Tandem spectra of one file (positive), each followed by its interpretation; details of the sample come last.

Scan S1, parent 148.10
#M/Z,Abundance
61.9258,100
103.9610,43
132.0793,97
Likely inorganic or metal-containing ion. A better scan would help confirm this. Observed at 11.5 min.

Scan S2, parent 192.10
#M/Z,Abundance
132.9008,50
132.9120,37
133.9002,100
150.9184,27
Likely inorganic or metal-containing ion. A better scan would help confirm this. Observed at 11.5 min.

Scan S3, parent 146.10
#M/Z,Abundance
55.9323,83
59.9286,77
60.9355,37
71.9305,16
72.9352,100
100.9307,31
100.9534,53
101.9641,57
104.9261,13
Likely inorganic or metal-containing ion. Observed at 11.5 min.

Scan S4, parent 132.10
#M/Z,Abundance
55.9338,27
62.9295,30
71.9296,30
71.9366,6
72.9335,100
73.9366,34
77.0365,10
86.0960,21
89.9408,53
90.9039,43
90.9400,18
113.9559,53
Low-mass fragments fit 86.0960 C5H12N+. Formula: undetermined. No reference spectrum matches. Observed at 11.5 min.

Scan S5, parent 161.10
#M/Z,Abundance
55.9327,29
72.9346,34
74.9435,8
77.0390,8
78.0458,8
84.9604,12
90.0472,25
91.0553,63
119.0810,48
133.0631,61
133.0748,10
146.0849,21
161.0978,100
Likely inorganic or metal-containing ion. A better scan would help confirm this. Observed at 11.5 min.

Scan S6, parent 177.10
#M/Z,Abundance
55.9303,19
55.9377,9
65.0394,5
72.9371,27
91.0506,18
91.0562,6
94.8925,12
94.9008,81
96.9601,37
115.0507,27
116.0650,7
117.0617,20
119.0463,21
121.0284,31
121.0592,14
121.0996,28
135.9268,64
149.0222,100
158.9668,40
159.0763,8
Likely inorganic or metal-containing ion. A better scan would help confirm this. Observed at 11.5 min.

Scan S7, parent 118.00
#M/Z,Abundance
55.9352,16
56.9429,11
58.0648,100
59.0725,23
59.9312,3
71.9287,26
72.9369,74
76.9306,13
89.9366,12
Likely inorganic or metal-containing ion. Observed at 11.5 min.

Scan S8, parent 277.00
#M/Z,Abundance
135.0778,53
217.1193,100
Likely inorganic or metal-containing ion. A better scan would help confirm this. Observed at 11.5 min.

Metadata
Species: Mus musculus
Mass spectrometer: ABI Sciex 5600 TripleTOF
This injection: material: serum; genotype: wild type; treatment: none (chow diet); chromatography: Reversed phase; ACQUITY UPLC BEH C18 (100 x 2.1mm,1.7um)
Title: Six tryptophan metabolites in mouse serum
